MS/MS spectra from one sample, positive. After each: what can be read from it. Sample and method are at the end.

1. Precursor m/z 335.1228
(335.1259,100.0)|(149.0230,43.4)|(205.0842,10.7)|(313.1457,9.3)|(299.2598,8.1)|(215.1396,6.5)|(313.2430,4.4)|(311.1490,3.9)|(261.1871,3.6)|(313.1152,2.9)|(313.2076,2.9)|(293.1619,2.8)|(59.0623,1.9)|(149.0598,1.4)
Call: Likely Benzyl butyl phthalate, CCCCOC(=O)c1ccccc1C(=O)OCc1ccccc1 or a close isomer (C19H20O4, [M+Na]+). Another ion of the same compound would help confirm this. Confidence 0.76. Elutes at 1.0 min.
Peak assignments: 335.1259 = C19H20NaO4+ precursor; 149.0230 = C8H5O3+

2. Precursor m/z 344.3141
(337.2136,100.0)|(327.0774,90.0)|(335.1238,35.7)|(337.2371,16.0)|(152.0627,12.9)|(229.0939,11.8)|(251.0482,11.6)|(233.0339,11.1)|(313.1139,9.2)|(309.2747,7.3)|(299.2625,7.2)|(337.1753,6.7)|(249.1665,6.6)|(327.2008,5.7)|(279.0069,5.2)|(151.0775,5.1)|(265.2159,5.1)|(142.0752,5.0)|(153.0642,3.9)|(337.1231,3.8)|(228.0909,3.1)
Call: Ion formula probably C20H42NO3+. A better scan would help confirm this. Some main peaks are unassigned, so the spectrum may be mixed. Elutes at 1.0 min.

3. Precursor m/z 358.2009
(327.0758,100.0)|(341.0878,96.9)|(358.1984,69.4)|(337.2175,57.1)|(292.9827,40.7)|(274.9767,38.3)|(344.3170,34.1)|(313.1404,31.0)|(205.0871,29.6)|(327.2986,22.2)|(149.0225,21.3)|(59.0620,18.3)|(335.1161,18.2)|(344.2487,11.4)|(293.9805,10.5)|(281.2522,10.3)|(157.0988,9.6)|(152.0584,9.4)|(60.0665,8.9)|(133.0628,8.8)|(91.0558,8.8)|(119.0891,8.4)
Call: Ion formula probably C21H28NO4+. This spectrum alone may not be enough to confirm it. Some main peaks are unassigned, so the spectrum may be mixed. Elutes at 1.1 min.

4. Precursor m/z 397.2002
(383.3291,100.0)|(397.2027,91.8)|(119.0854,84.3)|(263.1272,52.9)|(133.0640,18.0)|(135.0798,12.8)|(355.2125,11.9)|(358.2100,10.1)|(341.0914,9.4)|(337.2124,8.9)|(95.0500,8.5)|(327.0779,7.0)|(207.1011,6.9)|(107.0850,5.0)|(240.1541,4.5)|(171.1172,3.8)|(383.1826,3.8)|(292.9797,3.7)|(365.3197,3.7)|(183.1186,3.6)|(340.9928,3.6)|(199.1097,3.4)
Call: C24H29O5+; most likely C24H28O5 as [M+H]+. No structure assigned. A better scan would help confirm this. Confidence 0.80. Elutes at 1.1 min.
Peak assignments: 397.2027 = C24H29O5+ precursor; 263.1272 = C15H19O4+; 207.1011 = C12H15O3+; 135.0798 = C9H11O+; 133.0640 = C9H9O+; 119.0854 = C9H11+; 107.0850 = C8H11+; 95.0500 = C6H7O+
Structure candidates for C24H30O6 [M+H-H2O]+, most likely first: 0.17 Dimethyldibenzylidene sorbitol, Cc1ccc(C2OC3COC(c4ccc(C)c(C)c4)OC3C(C(O)CO)O2)cc1C; 0.04 Cc1ccc(C)c(C2OC3COC(c4cc(C)ccc4C)OC3C(C(O)CO)O2)c1; 0.79 not listed

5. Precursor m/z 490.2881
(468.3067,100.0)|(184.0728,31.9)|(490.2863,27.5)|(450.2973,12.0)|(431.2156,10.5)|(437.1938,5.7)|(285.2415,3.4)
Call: Ion formula probably C22H46NNaO7P+. A better scan would help confirm this. Some main peaks are unassigned, so the spectrum may be mixed. Elutes at 1.1 min.

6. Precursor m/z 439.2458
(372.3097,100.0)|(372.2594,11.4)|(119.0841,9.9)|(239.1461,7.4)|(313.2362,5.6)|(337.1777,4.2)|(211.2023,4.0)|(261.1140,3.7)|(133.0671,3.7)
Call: Ion formula probably C25H36NaO5+. Possibly formed in the source. Some main peaks are unassigned, so the spectrum may be mixed. Elutes at 1.1 min.

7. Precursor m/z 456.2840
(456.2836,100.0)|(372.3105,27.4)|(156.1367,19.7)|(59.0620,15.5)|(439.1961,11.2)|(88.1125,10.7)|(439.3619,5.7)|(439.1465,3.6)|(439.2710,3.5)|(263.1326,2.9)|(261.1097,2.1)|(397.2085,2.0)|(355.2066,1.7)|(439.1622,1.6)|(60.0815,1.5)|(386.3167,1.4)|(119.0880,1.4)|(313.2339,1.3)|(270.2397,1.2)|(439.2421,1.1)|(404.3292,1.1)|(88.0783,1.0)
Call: Small ions: 88.1125 C5H14N+, 60.0815 C3H10N+. Elutes at 1.1 min.

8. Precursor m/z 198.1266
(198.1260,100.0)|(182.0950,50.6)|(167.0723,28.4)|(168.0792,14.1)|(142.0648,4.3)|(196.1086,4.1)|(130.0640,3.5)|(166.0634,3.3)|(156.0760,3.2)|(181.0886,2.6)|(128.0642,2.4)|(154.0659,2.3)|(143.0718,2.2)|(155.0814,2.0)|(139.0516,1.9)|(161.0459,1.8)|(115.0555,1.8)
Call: C14H16N+; most likely C14H15N as [M+H]+. No structure assigned. Confidence 0.82. Elutes at 1.1 min.
Peak assignments: 198.1260 = C14H16N+ precursor; 182.0950 = C13H12N+ loss of CH4; 154.0659 = C11H8N+ loss of C3H8; 142.0648 = C10H8N+ loss of C4H8; 130.0640 = C9H8N+ loss of C5H8

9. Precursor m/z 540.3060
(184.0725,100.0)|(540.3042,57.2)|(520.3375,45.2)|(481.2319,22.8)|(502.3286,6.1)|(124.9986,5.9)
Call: Ion formula probably C26H48NNaO7P+. Likely class: Glycerophospholipids. Confidence 0.81. Elutes at 1.1 min.
Peak assignments: 540.3042 = C26H48NNaO7P+ precursor; 481.2319 = C23H39NaO7P+ loss of C3H9N

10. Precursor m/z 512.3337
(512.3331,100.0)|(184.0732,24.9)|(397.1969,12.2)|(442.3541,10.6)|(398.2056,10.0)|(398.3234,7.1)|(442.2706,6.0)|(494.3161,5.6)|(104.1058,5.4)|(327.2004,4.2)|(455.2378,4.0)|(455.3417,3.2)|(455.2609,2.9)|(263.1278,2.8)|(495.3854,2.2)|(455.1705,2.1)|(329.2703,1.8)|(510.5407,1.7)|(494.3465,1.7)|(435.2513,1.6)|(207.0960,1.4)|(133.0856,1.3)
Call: Ion formula probably C24H51NO8P+. Likely class: Glycerophospholipids. Confidence 0.62. Elutes at 1.2 min.
Peak assignments: 512.3331 = C24H51NO8P+ precursor; 442.2706 = C23H41NO5P+ loss of CH10O3; 435.2513 = C21H40O7P+ loss of C3H11NO; 398.3234 = C23H44NO4+; 397.1969 = C17H34O8P+; 263.1278 = C15H19O4+; 184.0732 = C5H15NO4P+; 133.0856 = C6H13O3+; 104.1058 = C5H14NO+

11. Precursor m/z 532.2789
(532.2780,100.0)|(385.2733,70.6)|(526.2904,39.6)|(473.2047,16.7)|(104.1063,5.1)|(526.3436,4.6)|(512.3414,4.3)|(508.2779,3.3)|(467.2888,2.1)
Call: Neutral losses: C3H9N to 473.2047. Small ions: 104.1063 C5H14NO+. Elutes at 1.2 min.

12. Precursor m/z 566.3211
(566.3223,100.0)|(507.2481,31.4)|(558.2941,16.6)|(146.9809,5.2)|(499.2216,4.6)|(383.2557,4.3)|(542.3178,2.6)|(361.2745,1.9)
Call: C28H50NNaO7P+; most likely C28H50NO7P as [M+Na]+. No structure assigned. Likely class: Glycerophospholipids. Confidence 0.98. Elutes at 1.2 min.
Peak assignments: 566.3223 = C28H50NNaO7P+ precursor; 507.2481 = C25H41NaO7P+ loss of C3H9N; 361.2745 = C23H37O3+; 146.9809 = C2H5NaO4P+

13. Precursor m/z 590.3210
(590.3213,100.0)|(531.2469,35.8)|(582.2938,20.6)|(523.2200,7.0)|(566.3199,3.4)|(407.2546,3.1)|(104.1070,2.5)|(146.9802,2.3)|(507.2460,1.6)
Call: A weak lead: LPC 22:6, C30H50NO7P, [M+Na]+. Confidence 0.58. Elutes at 1.2 min.
Peak assignments: 590.3213 = C30H50NNaO7P+ precursor; 531.2469 = C27H41NaO7P+ loss of C3H9N; 104.1070 = C5H14NO+

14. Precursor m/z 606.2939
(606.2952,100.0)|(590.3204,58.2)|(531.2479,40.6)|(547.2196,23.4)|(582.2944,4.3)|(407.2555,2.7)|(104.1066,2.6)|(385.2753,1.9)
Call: Ion formula probably C30H50KNO7P+. Another ion of the same compound would help confirm this. Confidence 0.76. Elutes at 1.2 min.
Peak assignments: 606.2952 = C30H50KNO7P+ precursor; 547.2196 = C27H41KO7P+ loss of C3H9N; 531.2479 = C27H43KNO5P+•; 104.1066 = C5H14NO+

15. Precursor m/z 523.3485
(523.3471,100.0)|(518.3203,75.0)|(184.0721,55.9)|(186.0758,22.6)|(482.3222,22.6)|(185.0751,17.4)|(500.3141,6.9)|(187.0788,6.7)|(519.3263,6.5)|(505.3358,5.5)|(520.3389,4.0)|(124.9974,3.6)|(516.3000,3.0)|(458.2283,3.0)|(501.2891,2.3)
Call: Ion formula probably C25H52N2O7P+. A better scan would help confirm this. Confidence 0.72. Elutes at 1.2 min.
Peak assignments: 523.3471 = C25H52N2O7P+ precursor; 505.3358 = C25H50N2O6P+ loss of H2O; 482.3222 = C23H49NO7P+ loss of C2H3N; 186.0758 = C8H12NO4+; 184.0721 = C5H15NO4P+; 124.9974 = C4HN2O3+

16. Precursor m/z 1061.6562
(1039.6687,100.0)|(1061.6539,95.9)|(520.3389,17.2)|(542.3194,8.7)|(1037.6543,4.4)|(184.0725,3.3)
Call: Composition C52H100N2NaO14P2+; not identified further. Another ion of the same compound would help confirm this. Some main peaks are unassigned, so the spectrum may be mixed. Elutes at 1.2 min.

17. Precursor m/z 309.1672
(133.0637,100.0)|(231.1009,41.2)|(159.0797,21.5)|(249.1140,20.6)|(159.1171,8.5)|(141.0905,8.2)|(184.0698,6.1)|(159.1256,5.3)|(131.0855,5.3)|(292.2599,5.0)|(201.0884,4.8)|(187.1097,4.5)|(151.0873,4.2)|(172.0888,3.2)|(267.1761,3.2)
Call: C17H25O5+; most likely C17H24O5 as [M+H]+. No structure assigned. Confidence 0.83. Elutes at 1.3 min.
Peak assignments: 231.1009 = C14H15O3+ loss of C3H10O2; 159.1171 = C12H15+; 159.0797 = C11H11O+; 141.0905 = C8H13O2+; 133.0637 = C9H9O+; 131.0855 = C10H11+

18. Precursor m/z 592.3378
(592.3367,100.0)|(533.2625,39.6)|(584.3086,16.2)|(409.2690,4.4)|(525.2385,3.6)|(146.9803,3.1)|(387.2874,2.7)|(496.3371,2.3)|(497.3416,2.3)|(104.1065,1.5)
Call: A weak lead: LPC 22:5, C30H52NO7P, [M+Na]+. Confidence 0.62. Elutes at 1.5 min.
Peak assignments: 592.3367 = C30H52NNaO7P+ precursor; 533.2625 = C27H43NaO7P+ loss of C3H9N; 146.9803 = C2H5NaO4P+

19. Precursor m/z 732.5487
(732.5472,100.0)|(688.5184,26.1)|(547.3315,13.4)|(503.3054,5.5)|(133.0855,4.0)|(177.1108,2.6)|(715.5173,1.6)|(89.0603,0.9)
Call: Ion formula probably C36H78NO13+. A better scan would help confirm this. Elutes at 1.5 min.

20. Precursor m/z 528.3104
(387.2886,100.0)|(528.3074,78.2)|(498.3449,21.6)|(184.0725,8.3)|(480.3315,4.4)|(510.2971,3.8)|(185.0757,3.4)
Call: Ion formula probably C27H47NO7P+. Likely class: Glycerophospholipids. Confidence 0.81. Elutes at 1.6 min.
Peak assignments: 528.3074 = C27H47NO7P+ precursor; 387.2886 = C25H39O3+; 184.0725 = C5H15NO4P+

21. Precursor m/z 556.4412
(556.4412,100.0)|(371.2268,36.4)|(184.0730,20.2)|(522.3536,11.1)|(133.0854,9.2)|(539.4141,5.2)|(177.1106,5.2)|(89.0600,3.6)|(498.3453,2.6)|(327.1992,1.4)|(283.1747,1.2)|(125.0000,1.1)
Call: Neutral losses: NH3 to 539.4141. Small ions: 89.0600 C4H9O2+. Elutes at 1.6 min.

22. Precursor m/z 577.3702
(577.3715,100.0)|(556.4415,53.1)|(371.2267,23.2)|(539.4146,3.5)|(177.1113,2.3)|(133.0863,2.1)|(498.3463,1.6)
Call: Composition C28H58KO9+; not identified further. Another ion of the same compound would help confirm this. Elutes at 1.6 min.

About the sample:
Species: Mus musculus
Preparation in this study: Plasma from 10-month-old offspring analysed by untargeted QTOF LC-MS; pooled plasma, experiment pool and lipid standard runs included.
Time: 10 months
Treatment: maternal control diet, no BPA
Material: plasma
Study: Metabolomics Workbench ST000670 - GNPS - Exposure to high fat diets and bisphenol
